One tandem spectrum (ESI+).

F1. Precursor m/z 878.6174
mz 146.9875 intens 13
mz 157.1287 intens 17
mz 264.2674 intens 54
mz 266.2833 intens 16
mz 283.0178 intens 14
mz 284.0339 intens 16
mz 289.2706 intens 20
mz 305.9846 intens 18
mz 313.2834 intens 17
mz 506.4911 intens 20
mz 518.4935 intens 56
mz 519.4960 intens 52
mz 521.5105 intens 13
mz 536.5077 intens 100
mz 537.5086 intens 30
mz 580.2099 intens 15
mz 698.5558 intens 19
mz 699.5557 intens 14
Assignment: A weak lead: Hex2Cer 34:1;O3, C46H87NO14, [M+H]+. This scan alone may not settle the call. Retention time: 607 s.
Peaks: 264.2674 C18H34N+; 266.2833 C18H36N+; 506.4911 C33H64NO2+; 518.4935 C34H64NO2+; 536.5077 C34H66NO3+; 698.5558 C40H76NO8+ loss of C6H12O6; 699.5557 C44H75O6+ loss of C2H13NO8

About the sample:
Organism listed for the study: Homo sapiens
Mass spectrometer: maXis
Preparation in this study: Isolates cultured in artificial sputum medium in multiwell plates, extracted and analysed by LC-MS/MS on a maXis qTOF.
Material: culture
Medium: artificial sputum medium
Data set: CF Strains ASM Media
Accession: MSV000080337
